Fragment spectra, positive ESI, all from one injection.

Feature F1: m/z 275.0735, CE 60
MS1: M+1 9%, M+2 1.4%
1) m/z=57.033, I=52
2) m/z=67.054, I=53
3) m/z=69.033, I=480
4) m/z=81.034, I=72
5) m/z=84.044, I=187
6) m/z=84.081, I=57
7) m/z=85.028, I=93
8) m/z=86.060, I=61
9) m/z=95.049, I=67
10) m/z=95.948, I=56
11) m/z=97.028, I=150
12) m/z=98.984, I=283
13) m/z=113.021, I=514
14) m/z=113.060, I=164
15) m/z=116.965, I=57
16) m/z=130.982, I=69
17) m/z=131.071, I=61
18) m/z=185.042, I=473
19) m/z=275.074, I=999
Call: Precursor loses C6H10O5 to 113.021. By mass alone: 131.071 C6H11O3+, 113.060 C6H9O2+, 97.028 C5H5O2+, 95.049 C6H7O+, 85.028 C4H5O2+, 84.044 C4H6NO+, 81.034 C5H5O+, 69.033 C4H5O+. Possible markers: 84.044 (glutamate or glutamine fragment). No formula scored well. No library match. RT = 0.6 min

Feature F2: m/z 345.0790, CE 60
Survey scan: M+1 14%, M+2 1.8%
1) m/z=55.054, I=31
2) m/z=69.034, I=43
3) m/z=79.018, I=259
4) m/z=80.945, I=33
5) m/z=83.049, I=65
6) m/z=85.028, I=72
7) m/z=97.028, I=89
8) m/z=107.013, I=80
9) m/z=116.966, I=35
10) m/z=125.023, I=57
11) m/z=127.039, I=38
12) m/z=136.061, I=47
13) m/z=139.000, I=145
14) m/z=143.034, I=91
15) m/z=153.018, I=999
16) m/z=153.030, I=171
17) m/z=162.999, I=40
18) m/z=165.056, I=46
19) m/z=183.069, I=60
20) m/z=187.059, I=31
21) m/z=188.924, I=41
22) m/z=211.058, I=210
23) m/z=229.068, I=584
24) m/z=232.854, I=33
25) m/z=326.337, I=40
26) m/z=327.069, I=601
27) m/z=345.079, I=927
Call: Precursor loses H2O to 327.069. C12H18NaO10+; most likely C12H18O10 as [M+Na]+. No structure assigned. This ion alone may not settle the call. RT = 0.6 min

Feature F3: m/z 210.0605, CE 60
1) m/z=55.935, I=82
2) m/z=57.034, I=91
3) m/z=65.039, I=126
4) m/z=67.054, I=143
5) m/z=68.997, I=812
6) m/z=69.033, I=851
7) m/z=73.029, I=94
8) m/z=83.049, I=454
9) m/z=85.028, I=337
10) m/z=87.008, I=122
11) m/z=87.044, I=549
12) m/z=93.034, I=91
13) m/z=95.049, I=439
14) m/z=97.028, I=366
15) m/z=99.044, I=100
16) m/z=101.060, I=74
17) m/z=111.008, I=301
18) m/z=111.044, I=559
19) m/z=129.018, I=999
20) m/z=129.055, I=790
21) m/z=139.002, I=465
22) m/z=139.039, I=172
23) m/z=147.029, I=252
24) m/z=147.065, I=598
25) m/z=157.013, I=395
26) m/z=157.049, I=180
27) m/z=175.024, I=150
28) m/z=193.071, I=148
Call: [M+NH4]+ of C6H8O7; best candidate, uncertain: Citric acid, O=C(O)CC(O)(CC(=O)O)C(=O)O. The spectrum may be mixed. RT = 0.6 min.
Ranked candidates for C6H8O7 [M+NH4]+: Citric acid, O=C(O)CC(O)(CC(=O)O)C(=O)O 0.54 | 2-(dioxiran-3-ylmethyl)-2-hydroxybutanedioic acid, O=C(O)CC(O)(CC1OO1)C(=O)O 0.08 | 2-[(3R)-3,5,5-trihydroxy-2-oxooxolan-3-yl]acetic acid, O=C(O)CC1(O)CC(O)(O)OC1=O 0.07 | other 0.31

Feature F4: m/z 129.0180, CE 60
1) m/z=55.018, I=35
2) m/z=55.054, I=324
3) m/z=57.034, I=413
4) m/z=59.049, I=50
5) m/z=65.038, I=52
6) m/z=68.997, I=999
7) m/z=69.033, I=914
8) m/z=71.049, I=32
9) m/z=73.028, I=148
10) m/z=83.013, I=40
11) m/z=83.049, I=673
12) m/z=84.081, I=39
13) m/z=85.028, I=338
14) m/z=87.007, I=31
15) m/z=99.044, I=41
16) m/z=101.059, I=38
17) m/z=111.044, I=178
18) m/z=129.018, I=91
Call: Precursor loses CO2 to 85.028, C2H4O2 to 68.997. Main product ions: 85.028 C4H5O2+, 68.997 C3HO2+, 57.034 C3H5O+. C5H5O4+; most likely C5H4O4 as [M+H]+. No structure assigned. The spectrum may be mixed. RT = 0.6 min.
Ranked candidates for C5H4O4 [M+H]+: O=c1cc(O)occ1O (in silico) 0.17 | 4,6-dihydroxypyran-2-one, O=c1cc(O)cc(O)o1 0.05 | 3,5-dihydroxypyran-2-one, O=c1occ(O)cc1O 0.05 | other 0.73

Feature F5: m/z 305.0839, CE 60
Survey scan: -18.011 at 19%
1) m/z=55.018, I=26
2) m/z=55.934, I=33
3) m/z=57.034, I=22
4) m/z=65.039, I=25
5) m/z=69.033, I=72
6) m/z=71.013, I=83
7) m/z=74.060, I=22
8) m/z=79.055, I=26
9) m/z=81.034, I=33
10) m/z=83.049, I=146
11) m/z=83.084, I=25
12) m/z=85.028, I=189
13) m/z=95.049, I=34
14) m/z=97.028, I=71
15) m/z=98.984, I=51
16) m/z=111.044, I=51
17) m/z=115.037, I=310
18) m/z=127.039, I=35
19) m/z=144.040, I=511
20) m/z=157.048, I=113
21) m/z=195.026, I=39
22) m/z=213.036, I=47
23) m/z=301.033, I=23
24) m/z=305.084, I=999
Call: By mass alone: 127.039 C6H7O3+, 111.044 C6H7O2+, 97.028 C5H5O2+, 95.049 C6H7O+, 85.028 C4H5O2+, 83.049 C5H7O+, 71.013 C3H3O2+, 69.033 C4H5O+. No formula scored well. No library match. RT = 0.6 min

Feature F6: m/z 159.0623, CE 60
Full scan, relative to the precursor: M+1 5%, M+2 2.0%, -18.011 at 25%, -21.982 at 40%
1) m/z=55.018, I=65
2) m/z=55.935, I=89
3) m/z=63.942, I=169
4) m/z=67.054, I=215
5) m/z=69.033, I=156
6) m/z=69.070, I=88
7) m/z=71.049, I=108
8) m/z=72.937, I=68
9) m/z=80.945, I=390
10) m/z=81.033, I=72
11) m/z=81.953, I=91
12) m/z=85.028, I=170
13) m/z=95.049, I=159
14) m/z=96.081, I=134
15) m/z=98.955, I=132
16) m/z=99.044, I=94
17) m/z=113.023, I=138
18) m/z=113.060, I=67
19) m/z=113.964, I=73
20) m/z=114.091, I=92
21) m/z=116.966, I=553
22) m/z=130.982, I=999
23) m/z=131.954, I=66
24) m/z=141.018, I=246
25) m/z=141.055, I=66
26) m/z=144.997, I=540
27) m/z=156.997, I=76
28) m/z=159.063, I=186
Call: The ion is C5H12NaO4+. This ion alone may not settle the call. Much of the strong signal is not assigned to this ion. RT = 0.6 min

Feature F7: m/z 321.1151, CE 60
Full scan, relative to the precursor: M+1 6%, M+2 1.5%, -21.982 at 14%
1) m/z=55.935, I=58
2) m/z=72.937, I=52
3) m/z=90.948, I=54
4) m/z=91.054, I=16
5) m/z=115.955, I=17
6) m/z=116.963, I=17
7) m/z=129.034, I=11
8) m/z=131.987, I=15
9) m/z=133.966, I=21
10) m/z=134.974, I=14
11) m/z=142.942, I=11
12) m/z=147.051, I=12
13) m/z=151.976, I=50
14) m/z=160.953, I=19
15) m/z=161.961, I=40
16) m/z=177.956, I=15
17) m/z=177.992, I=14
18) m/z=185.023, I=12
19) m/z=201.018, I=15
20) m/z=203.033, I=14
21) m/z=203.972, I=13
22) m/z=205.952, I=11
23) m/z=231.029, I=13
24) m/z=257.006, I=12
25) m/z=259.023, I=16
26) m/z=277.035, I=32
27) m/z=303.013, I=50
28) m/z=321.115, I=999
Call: By mass alone: 91.054 C7H7+. Possible markers: 91.054 (benzyl or tropylium). No formula scored well. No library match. RT = 0.6 min

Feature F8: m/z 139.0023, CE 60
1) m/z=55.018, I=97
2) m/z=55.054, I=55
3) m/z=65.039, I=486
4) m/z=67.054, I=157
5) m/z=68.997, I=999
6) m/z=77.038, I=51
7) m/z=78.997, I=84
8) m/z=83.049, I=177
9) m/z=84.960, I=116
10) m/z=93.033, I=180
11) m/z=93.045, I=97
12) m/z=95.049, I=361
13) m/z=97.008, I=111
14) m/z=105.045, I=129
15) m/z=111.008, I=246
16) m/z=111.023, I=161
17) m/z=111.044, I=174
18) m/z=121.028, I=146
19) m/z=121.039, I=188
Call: Best ion formula, uncertain: C6H3O4+. Much of the strong signal is not assigned to this ion. The spectrum may be mixed. RT = 0.6 min

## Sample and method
Organism: Quercus ilex
Mass spectrometer: Thermo Q Exactive Orbitrap
Run details: material: leaf; time: day 12; treatment: control (watered, not inoculated); method: positive mode; chromatography: Reversed phase; ACQUITY UPLC BEH C18 (100 x 2.1mm,1.7um)
Study: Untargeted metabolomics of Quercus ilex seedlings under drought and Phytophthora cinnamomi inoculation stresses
